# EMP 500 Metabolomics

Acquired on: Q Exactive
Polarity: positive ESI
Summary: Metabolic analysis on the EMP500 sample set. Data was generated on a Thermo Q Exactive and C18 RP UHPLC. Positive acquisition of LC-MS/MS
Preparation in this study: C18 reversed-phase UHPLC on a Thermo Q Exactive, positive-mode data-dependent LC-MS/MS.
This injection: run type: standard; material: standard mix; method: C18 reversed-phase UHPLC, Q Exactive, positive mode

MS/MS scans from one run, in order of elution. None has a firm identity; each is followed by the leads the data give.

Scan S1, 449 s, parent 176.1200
176.1183 100 C10H14N3+ (precursor)
135.0916 9 C8H11N2+
107.9669 8
153.9371 7
134.0710 5 C7H8N3+
148.0866 3 C8H10N3+
133.0757 3 C8H9N2+
158.0715 3
136.0869 3 C7H10N3+
136.0995 3 C8H12N2+•
95.0605 2 C5H7N2+
108.0810 2 C7H10N+
118.0863 2
134.0964 2 C9H12N+
What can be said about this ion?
Ion formula probably C10H14N3+. (p = 0.90)

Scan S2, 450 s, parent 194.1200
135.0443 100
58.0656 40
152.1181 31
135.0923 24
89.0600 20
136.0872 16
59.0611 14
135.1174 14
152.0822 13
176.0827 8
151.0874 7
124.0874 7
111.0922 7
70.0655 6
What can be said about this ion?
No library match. No confident formula. Fragments with one fitting formula: 135.1174 C10H15+, 89.0600 C4H9O2+, 58.0656 C3H8N+. Commonly read as 89.0600 (polyethylene glycol unit), though other structures fit.

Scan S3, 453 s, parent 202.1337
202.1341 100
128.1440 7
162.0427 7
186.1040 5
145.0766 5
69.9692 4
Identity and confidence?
Ion formula probably C12H16N3+. This scan alone may not settle the call.

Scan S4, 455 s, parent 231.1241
231.1240 100 C12H15N4O+ (precursor)
162.9980 37
149.0712 29 C8H9N2O+
90.9767 25
190.0972 22 C10H12N3O+
189.1142 17 C10H13N4+
148.0869 13 C8H10N3+
107.0605 10 C6H7N2+
150.0661 9 C7H8N3O+
190.1147 4
184.8893 4
104.0082 3
213.1128 3 C12H13N4+
87.9771 2
Identity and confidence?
Composition C12H15N4O+; not identified further. This scan alone may not settle the call. (p = 0.96)

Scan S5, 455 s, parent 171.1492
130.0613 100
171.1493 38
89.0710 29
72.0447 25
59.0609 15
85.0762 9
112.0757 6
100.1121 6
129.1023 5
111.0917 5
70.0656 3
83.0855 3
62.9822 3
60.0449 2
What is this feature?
Ion C9H19N2O+, likely [M+H]+ of C9H18N2O; structure open.

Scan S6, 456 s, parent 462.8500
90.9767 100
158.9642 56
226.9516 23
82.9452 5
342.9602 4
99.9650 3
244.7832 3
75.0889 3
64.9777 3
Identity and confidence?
Reads as salt cluster ion (C4H8O10Cl2Na6K+). (p = 0.87)

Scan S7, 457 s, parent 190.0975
190.0965 100 C10H12N3O+ (precursor)
104.0082 41
125.0709 33 C6H9N2O+
107.0604 31 C6H7N2+
87.9770 30
148.0867 19 C8H10N3+
84.0444 16 C4H6NO+
66.0342 11 C4H4N+
172.0865 11 C10H10N3+
73.0285 7
149.0703 7 C8H9N2O+
149.1073 6
149.0816 5
80.9478 5
What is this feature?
Ion formula probably C10H12N3O+. (p = 0.66).
Structure candidates for C10H11N3O [M+H]+, most likely first: Cc1cc(C)n2c(=O)cc(C)nc2n1 (in silico) (11%); something else (89%)

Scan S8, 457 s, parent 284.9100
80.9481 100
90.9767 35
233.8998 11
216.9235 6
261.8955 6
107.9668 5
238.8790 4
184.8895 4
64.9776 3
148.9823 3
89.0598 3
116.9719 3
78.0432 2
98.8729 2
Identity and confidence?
Reads as inorganic or metal-containing ion. (p = 0.80)

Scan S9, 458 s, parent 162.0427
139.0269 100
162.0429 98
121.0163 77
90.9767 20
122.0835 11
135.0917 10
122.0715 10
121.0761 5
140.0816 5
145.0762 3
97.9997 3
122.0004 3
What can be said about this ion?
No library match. No confident formula.

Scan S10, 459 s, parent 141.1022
99.0917 100 C5H11N2+
141.1023 42 C7H13N2O+ (precursor)
59.0609 41 C2H7N2+
82.0653 30 C5H8N+
116.9720 24
58.0656 23 C3H8N+
99.0554 20 C4H7N2O+
118.9676 14
101.0711 11 C4H9N2O+
100.0757 11 C5H10NO+
83.0495 7 C5H7O+
85.0398 5 C3H5N2O+
60.0448 5 C2H6NO+
56.0500 4 C3H6N+
Identity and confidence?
Ion C7H13N2O+, likely [M+H]+ of C7H12N2O; structure open. (p = 0.82)

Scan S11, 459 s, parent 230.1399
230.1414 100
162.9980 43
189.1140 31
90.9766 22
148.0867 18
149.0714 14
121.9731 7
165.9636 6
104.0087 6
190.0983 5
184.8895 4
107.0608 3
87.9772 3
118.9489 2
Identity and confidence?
Ion formula probably C12H16N5+. This scan alone may not settle the call.

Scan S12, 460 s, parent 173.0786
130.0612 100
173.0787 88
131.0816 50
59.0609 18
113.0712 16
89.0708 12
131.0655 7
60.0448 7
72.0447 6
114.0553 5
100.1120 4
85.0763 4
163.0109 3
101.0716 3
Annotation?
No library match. No confident formula. Fragments with one fitting formula: 131.0816 C5H11N2O2+, 114.0553 C5H8NO2+, 113.0712 C5H9N2O+.

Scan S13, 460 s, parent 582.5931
282.2786 100 C18H36NO+
281.2946 35 C18H37N2+
299.3047 27
537.5349 18 C34H69N2O2+
283.2834 5
162.9983 4
80.9477 3
90.9766 2
327.7980 2
168.8479 2
Which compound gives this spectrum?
[M+NH4]+ of C36H72N2O2; a weak lead is N-[2-(hexadecanoylamino)ethyl]octadecanamide, CCCCCCCCCCCCCCCCCC(=O)NCCNC(=O)CCCCCCCCCCCCCCC or something close to it. (p = 0.51).
Structure candidates for C36H72N2O2 [M+NH4]+, most likely first: N-[2-(hexadecanoylamino)ethyl]octadecanamide, CCCCCCCCCCCCCCCCCC(=O)NCCNC(=O)CCCCCCCCCCCCCCC (41%); something else (59%)

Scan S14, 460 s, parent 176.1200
176.1183 100 C10H14N3+ (precursor)
107.9671 9
135.0916 8 C8H11N2+
94.0651 5 C6H8N+
159.0917 5 C10H11N2+
136.0994 5 C8H12N2+•
134.0709 5 C7H8N3+
136.0871 3 C7H10N3+
118.0862 2
153.9373 2
148.0869 2 C8H10N3+
137.0949 2 C7H11N3+•
158.0709 2
109.0762 2 C6H9N2+
What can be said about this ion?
Ion formula probably C10H14N3+. (p = 0.89)

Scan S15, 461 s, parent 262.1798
262.1800 100 C16H24NO2+ (precursor)
59.0609 26
58.0656 26 C3H8N+
189.0909 8 C12H13O2+
80.9482 7
57.0704 3 C4H9+
162.9982 3
179.1071 2 C11H15O2+
81.8997 2
Best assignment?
Composition C16H24NO2+; not identified further. This scan alone may not settle the call. (p = 0.97)
